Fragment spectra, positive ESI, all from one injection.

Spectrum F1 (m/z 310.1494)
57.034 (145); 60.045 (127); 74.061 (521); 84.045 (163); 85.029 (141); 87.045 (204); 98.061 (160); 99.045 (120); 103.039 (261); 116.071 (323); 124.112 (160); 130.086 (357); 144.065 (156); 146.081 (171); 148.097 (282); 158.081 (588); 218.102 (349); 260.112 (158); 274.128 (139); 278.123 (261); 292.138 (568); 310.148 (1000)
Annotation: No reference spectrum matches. No confident formula. Losses from the precursor: CH4O to 278.123, C6H10O5 to 148.097, C6H12O6 to 130.086. By mass alone: 148.097 C6H14NO3+, 144.065 C6H10NO3+, 116.071 C5H10NO2+, 103.039 C4H7O3+, 99.045 C5H7O2+, 98.061 C5H8NO+, 87.045 C4H7O2+, 85.029 C4H5O2+, 84.045 C4H6NO+, 74.061 C3H8NO+, 60.045 C2H6NO+, 57.034 C3H5O+. Commonly read as 84.045 (glutamate or glutamine fragment), though other structures fit. Elutes at 1.3 min.

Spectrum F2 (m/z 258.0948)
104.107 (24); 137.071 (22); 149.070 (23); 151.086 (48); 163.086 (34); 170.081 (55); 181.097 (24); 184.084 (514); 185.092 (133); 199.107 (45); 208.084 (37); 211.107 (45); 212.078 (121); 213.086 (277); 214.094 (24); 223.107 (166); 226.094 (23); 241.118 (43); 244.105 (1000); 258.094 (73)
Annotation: The ion is C9H17NNaO6+. This ion alone may not settle the call. Some main peaks are unassigned, so the spectrum may be mixed. Elutes at 1.3 min.

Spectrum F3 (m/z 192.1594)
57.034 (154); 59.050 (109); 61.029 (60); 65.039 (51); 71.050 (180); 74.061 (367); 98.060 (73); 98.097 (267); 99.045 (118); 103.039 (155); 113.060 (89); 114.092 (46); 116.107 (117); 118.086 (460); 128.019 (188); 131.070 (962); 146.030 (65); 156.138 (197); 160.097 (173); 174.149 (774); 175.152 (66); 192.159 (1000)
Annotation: C9H22NO3+; most likely C9H21NO3 as [M+H]+. No structure assigned. Elutes at 1.3 min.
Annotated peaks: 57.034 = C3H5O+; 59.050 = C3H7O+; 61.029 = C2H5O2+; 65.039 = C5H5+; 71.050 = C4H7O+; 74.061 = C3H8NO+; 98.060 = C5H8NO+; 98.097 = C6H12N+; 99.045 = C5H7O2+; 103.039 = C4H7O3+; 114.092 = C6H12NO+; 116.107 = C6H14NO+; 118.086 = C5H12NO2+; 156.138 = C9H18NO+; 174.149 = C9H20NO2+; 192.159 = C9H22NO3+ precursor

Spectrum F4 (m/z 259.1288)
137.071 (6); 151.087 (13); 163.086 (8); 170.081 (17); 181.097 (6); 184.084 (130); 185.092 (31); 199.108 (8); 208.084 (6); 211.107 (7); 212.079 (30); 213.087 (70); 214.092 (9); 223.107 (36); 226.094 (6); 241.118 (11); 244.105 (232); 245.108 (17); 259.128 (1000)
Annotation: C11H19N2O5+; most likely C11H18N2O5 as [M+H]+. No structure assigned. Elutes at 1.3 min.

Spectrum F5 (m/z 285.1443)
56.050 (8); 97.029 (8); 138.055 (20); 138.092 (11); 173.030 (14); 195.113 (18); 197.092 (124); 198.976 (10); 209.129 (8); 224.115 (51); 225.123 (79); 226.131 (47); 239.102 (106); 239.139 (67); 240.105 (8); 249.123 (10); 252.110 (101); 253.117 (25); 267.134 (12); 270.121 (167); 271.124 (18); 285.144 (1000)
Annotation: [M+H]+ of C13H20N2O5, probably Palythene, CC=CNC1=C(OC)C(=NCC(=O)O)CC(O)(CO)C1. Class: Carboxylic acids and derivatives. Elutes at 1.3 min.
Ranked candidates for C13H20N2O5 [M+H]+: Palythene, CC=CNC1=C(OC)C(=NCC(=O)O)CC(O)(CO)C1 75%; other 25%
Annotated peaks: 56.050 = C3H6N+; 97.029 = C5H5O2+; 138.055 = C7H8NO2+; 138.092 = C8H12NO+; 195.113 = C10H15N2O2+; 197.092 = C9H13N2O3+; 209.129 = C11H17N2O2+; 224.115 = C11H16N2O3+•; 239.102 = C11H15N2O4+; 239.139 = C12H19N2O3+; 267.134 = C13H19N2O4+; 270.121 = C12H18N2O5+•; 285.144 = C13H21N2O5+ precursor

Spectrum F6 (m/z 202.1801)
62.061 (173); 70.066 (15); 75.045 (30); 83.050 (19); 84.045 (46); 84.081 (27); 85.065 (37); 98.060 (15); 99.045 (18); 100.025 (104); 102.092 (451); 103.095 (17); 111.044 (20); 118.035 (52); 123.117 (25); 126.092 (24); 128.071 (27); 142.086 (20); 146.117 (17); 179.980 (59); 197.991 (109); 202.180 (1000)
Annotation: [M+H]+ of C11H23NO2, probably 4-Hydroxy-1-(2-hydroxyethyl)-2,2,6,6-tetramethylpiperidine, CC1(C)CC(O)CC(C)(C)N1CCO. Elutes at 1.3 min.
Ranked candidates for C11H23NO2 [M+H]+: 4-Hydroxy-1-(2-hydroxyethyl)-2,2,6,6-tetramethylpiperidine, CC1(C)CC(O)CC(C)(C)N1CCO 80%; other 20%
Annotated peaks: 62.061 = C2H8NO+; 75.045 = C3H7O2+; 83.050 = C5H7O+; 84.045 = C4H6NO+; 84.081 = C5H10N+ tetrahydropyridinium (piperidine type); 85.065 = C5H9O+; 99.045 = C5H7O2+; 102.092 = C5H12NO+; 123.117 = C9H15+; 202.180 = C11H24NO2+ precursor

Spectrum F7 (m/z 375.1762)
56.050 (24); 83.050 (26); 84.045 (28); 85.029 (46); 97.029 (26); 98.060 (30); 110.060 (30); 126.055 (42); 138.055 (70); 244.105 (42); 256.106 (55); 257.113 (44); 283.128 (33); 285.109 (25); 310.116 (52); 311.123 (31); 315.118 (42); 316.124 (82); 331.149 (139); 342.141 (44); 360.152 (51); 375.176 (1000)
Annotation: C16H27N2O8+; most likely C16H26N2O8 as [M+H]+. No structure assigned. Elutes at 1.3 min.
Annotated peaks: 56.050 = C3H6N+; 83.050 = C5H7O+; 84.045 = C4H6NO+; 85.029 = C4H5O2+; 97.029 = C5H5O2+; 98.060 = C5H8NO+; 110.060 = C6H8NO+; 126.055 = C6H8NO2+; 138.055 = C7H8NO2+; 244.105 = C10H16N2O5+•; 256.106 = C11H16N2O5+•; 257.113 = C11H17N2O5+; 285.109 = C12H17N2O6+; 310.116 = C14H18N2O6+•; 315.118 = C13H19N2O7+; 375.176 = C16H27N2O8+ precursor

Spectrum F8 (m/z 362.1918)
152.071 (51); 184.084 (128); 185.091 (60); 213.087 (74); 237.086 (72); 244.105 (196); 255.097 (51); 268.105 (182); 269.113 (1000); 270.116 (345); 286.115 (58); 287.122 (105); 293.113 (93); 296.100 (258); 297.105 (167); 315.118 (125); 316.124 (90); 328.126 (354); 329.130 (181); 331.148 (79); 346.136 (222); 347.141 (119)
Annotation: Probably not a sample metabolite as such: calcium adduct ion, CaC15H34N2O3S+. Elutes at 1.3 min.

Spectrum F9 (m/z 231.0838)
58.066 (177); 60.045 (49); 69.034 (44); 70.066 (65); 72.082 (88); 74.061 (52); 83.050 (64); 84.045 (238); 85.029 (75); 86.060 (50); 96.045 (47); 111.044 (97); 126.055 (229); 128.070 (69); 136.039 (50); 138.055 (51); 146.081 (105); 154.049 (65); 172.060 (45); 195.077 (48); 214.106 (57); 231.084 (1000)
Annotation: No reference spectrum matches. No confident formula. By mass alone: 126.055 C6H8NO2+, 96.045 C5H6NO+, 86.060 C4H8NO+, 69.034 C4H5O+. Elutes at 1.3 min.

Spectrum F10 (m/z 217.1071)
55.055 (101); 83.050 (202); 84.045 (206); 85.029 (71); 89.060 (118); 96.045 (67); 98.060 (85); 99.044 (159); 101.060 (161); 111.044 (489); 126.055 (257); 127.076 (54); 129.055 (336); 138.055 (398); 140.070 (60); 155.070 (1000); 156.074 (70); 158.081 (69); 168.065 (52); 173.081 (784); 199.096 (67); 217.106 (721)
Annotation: Tentative composition C10H17O5+. Elutes at 1.3 min.
Annotated peaks: 55.055 = C4H7+; 83.050 = C5H7O+; 85.029 = C4H5O2+; 89.060 = C4H9O2+; 99.044 = C5H7O2+; 101.060 = C5H9O2+; 111.044 = C6H7O2+; 127.076 = C7H11O2+; 129.055 = C6H9O3+; 155.070 = C8H11O3+; 173.081 = C8H13O4+; 217.106 = C10H17O5+ precursor

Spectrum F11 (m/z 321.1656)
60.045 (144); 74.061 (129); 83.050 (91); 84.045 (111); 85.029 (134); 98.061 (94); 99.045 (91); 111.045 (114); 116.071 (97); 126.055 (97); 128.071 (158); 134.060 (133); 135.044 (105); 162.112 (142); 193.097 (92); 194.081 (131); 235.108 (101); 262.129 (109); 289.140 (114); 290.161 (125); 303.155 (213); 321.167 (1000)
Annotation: C13H25N2O7+; most likely C13H24N2O7 as [M+H]+. No structure assigned. A better scan would help confirm this. Elutes at 1.4 min.
Annotated peaks: 60.045 = C2H6NO+; 74.061 = C3H8NO+; 83.050 = C5H7O+; 84.045 = C4H6NO+; 85.029 = C4H5O2+; 98.061 = C5H8NO+; 99.045 = C5H7O2+; 111.045 = C6H7O2+; 116.071 = C5H10NO2+; 126.055 = C6H8NO2+; 128.071 = C6H10NO2+; 134.060 = C8H8NO+; 135.044 = C8H7O2+; 162.112 = C7H16NO3+; 193.097 = C10H13N2O2+; 194.081 = C10H12NO3+; 235.108 = C12H15N2O3+; 262.129 = C11H20NO6+; 289.140 = C12H21N2O6+; 303.155 = C13H23N2O6+; 321.167 = C13H25N2O7+ precursor

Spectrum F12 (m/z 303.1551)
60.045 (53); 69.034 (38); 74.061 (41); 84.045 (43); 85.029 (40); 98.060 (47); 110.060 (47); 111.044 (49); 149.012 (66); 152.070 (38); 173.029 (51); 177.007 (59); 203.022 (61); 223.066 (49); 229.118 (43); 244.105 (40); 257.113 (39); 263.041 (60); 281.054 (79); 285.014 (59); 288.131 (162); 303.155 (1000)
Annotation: C13H23N2O6+; most likely C13H22N2O6 as [M+H]+. No structure assigned. Elutes at 1.4 min.
Annotated peaks: 60.045 = C2H6NO+; 69.034 = C4H5O+; 74.061 = C3H8NO+; 84.045 = C4H6NO+; 85.029 = C4H5O2+; 98.060 = C5H8NO+; 110.060 = C6H8NO+; 111.044 = C6H7O2+; 152.070 = C8H10NO2+; 229.118 = C10H17N2O4+; 244.105 = C10H16N2O5+•; 303.155 = C13H23N2O6+ precursor

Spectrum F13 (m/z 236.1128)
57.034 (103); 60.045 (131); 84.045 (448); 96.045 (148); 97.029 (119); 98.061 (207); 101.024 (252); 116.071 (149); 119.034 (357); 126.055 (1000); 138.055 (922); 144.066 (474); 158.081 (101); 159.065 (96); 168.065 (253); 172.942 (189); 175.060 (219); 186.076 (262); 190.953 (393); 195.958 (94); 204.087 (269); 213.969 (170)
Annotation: Tentatively Methyl 2-acetamido-2-deoxy-glucopyranoside, COC1OC(CO)C(O)C(O)C1NC(C)=O or a related isomer (C9H17NO6, [M+H]+). Class: Organooxygen compounds. Elutes at 1.4 min.
Annotated peaks: 57.034 = C3H5O+; 60.045 = C2H6NO+; 84.045 = C4H6NO+; 96.045 = C5H6NO+; 97.029 = C5H5O2+; 98.061 = C5H8NO+; 101.024 = C4H5O3+; 116.071 = C5H10NO2+; 119.034 = C4H7O4+; 126.055 = C6H8NO2+; 138.055 = C7H8NO2+; 144.066 = C6H10NO3+; 158.081 = C7H12NO3+; 159.065 = C7H11O4+; 168.065 = C8H10NO3+; 175.060 = C7H11O5+; 186.076 = C8H12NO4+; 204.087 = C8H14NO5+

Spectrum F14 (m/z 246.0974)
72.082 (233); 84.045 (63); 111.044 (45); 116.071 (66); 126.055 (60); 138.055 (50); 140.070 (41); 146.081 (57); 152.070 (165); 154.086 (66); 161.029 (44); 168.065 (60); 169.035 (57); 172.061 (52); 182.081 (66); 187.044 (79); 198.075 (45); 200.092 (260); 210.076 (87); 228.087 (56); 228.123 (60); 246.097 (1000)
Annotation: C10H16NO6+; most likely C10H15NO6 as [M+H]+. No structure assigned. Elutes at 1.4 min.
Ranked candidates for C10H15NO6 [M+H]+: Mycosporine glycine, COC1=C(NCC(=O)O)CC(O)(CO)CC1=O 27%; O=C(O)CCC(C(=O)O)N1CCCC1C(=O)O 3%; other 70%
Annotated peaks: 72.082 = C4H10N+; 84.045 = C4H6NO+; 111.044 = C6H7O2+; 116.071 = C5H10NO2+; 126.055 = C6H8NO2+; 138.055 = C7H8NO2+; 140.070 = C7H10NO2+; 146.081 = C6H12NO3+; 152.070 = C8H10NO2+; 154.086 = C8H12NO2+; 168.065 = C8H10NO3+; 172.061 = C7H10NO4+; 182.081 = C9H12NO3+; 200.092 = C9H14NO4+; 228.087 = C10H14NO5+; 246.097 = C10H16NO6+ precursor

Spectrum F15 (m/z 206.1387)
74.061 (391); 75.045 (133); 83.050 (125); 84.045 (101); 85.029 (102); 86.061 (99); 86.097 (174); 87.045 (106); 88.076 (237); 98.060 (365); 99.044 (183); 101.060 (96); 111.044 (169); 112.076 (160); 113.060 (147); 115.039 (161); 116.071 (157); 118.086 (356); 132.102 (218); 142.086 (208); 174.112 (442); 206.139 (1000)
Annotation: C9H20NO4+; most likely C9H19NO4 as [M+H]+. No structure assigned. Elutes at 1.4 min.
Annotated peaks: 74.061 = C3H8NO+; 75.045 = C3H7O2+; 83.050 = C5H7O+; 84.045 = C4H6NO+; 85.029 = C4H5O2+; 86.061 = C4H8NO+; 86.097 = C5H12N+; 87.045 = C4H7O2+; 88.076 = C4H10NO+; 98.060 = C5H8NO+; 99.044 = C5H7O2+; 101.060 = C5H9O2+; 111.044 = C6H7O2+; 112.076 = C6H10NO+; 113.060 = C6H9O2+; 116.071 = C5H10NO2+; 118.086 = C5H12NO2+; 132.102 = C6H14NO2+; 142.086 = C7H12NO2+; 174.112 = C8H16NO3+; 206.139 = C9H20NO4+ precursor

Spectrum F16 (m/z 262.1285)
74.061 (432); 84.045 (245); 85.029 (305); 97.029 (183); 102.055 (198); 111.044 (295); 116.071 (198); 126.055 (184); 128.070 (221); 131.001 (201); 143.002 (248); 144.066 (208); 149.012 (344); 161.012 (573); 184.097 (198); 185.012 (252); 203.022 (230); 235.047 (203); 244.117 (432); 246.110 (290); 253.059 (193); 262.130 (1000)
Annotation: Tentative composition C11H20NO6+. Elutes at 1.4 min.
Annotated peaks: 74.061 = C3H8NO+; 84.045 = C4H6NO+; 85.029 = C4H5O2+; 97.029 = C5H5O2+; 102.055 = C4H8NO2+; 111.044 = C6H7O2+; 116.071 = C5H10NO2+; 126.055 = C6H8NO2+; 128.070 = C6H10NO2+; 144.066 = C6H10NO3+; 184.097 = C9H14NO3+; 262.130 = C11H20NO6+ precursor

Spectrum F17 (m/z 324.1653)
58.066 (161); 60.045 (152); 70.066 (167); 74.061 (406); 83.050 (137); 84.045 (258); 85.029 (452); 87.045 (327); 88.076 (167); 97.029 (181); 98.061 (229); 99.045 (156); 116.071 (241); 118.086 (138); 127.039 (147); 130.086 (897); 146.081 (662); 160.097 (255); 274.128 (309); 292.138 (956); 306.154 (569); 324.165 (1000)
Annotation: C13H26NO8+; most likely C13H25NO8 as [M+H]+. No structure assigned. Class: Organooxygen compounds. Elutes at 1.5 min.
Annotated peaks: 58.066 = C3H8N+; 60.045 = C2H6NO+; 70.066 = C4H8N+; 74.061 = C3H8NO+; 83.050 = C5H7O+; 84.045 = C4H6NO+; 85.029 = C4H5O2+; 87.045 = C4H7O2+; 88.076 = C4H10NO+; 97.029 = C5H5O2+; 98.061 = C5H8NO+; 99.045 = C5H7O2+; 116.071 = C5H10NO2+; 118.086 = C5H12NO2+; 127.039 = C6H7O3+; 130.086 = C6H12NO2+; 146.081 = C6H12NO3+; 160.097 = C7H14NO3+; 324.165 = C13H26NO8+ precursor

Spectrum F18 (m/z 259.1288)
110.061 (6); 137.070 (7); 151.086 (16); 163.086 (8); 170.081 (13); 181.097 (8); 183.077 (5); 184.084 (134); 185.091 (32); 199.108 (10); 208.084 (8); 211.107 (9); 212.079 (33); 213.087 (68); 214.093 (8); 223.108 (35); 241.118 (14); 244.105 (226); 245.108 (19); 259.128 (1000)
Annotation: C11H19N2O5+; most likely C11H18N2O5 as [M+H]+. No structure assigned. Elutes at 1.5 min.

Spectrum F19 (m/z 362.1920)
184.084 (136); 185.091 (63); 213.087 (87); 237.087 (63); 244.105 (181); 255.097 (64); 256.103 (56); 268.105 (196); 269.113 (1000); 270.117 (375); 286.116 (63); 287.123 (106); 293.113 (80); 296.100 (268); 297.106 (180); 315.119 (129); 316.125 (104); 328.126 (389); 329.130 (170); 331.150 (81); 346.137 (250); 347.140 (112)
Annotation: Probably not a sample metabolite as such: calcium adduct ion, CaC15H34N2O3S+. Elutes at 1.5 min.

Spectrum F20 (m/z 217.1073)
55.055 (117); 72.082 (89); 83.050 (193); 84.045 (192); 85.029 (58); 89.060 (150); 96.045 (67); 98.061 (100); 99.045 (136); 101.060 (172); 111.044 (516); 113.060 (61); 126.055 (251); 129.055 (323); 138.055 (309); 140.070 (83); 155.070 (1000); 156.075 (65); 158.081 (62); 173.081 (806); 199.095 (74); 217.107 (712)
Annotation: Tentatively Lactone G (AA-DEG), O=C1CCCCC(=O)OCCOCCO1 or a related isomer (C10H16O5, [M+H]+). Elutes at 1.5 min.
Ranked candidates for C10H16O5 [M+H]+: Lactone G (AA-DEG), O=C1CCCCC(=O)OCCOCCO1 35%; other 65%
Annotated peaks: 55.055 = C4H7+; 83.050 = C5H7O+; 85.029 = C4H5O2+; 89.060 = C4H9O2+; 99.045 = C5H7O2+; 101.060 = C5H9O2+; 111.044 = C6H7O2+; 113.060 = C6H9O2+; 129.055 = C6H9O3+; 155.070 = C8H11O3+; 173.081 = C8H13O4+; 217.107 = C10H17O5+ precursor

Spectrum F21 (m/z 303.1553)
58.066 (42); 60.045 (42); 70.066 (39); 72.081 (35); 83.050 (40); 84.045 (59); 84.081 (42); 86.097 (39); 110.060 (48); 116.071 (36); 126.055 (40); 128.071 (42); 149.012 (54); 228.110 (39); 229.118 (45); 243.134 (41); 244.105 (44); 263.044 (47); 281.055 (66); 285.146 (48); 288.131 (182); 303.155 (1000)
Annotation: C13H23N2O6+; most likely C13H22N2O6 as [M+H]+. No structure assigned. Elutes at 1.5 min.
Annotated peaks: 58.066 = C3H8N+; 60.045 = C2H6NO+; 70.066 = C4H8N+; 72.081 = C4H10N+; 83.050 = C5H7O+; 84.045 = C4H6NO+; 84.081 = C5H10N+; 86.097 = C5H12N+; 110.060 = C6H8NO+; 116.071 = C5H10NO2+; 126.055 = C6H8NO2+; 128.071 = C6H10NO2+; 243.134 = C11H19N2O4+; 244.105 = C10H16N2O5+•; 285.146 = C13H21N2O5+; 288.131 = C12H20N2O6+•; 303.155 = C13H23N2O6+ precursor

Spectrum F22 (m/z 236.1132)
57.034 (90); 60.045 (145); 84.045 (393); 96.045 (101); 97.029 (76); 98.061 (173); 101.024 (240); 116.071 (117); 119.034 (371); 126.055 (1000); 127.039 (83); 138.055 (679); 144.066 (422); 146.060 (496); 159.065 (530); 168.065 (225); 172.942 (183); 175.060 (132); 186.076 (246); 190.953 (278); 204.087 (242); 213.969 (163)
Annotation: Tentatively Methyl 2-acetamido-2-deoxy-glucopyranoside, COC1OC(CO)C(O)C(O)C1NC(C)=O or a related isomer (C9H17NO6, [M+H]+). Class: Organooxygen compounds. Elutes at 1.6 min.
Annotated peaks: 57.034 = C3H5O+; 60.045 = C2H6NO+; 84.045 = C4H6NO+; 96.045 = C5H6NO+; 97.029 = C5H5O2+; 98.061 = C5H8NO+; 101.024 = C4H5O3+; 116.071 = C5H10NO2+; 119.034 = C4H7O4+; 126.055 = C6H8NO2+; 127.039 = C6H7O3+; 138.055 = C7H8NO2+; 144.066 = C6H10NO3+; 146.060 = C9H8NO+; 159.065 = C7H11O4+; 168.065 = C8H10NO3+; 175.060 = C7H11O5+; 186.076 = C8H12NO4+; 204.087 = C8H14NO5+

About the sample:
Listed for the study as a whole: Synechococcus, environmental samples
Mass spectrometer: Q Exactive
Method: Pos mode, MS2
Title: Dissolved organic matter and algal extract Interlab Study 2021
Keywords: Marine water, Phytoplankton
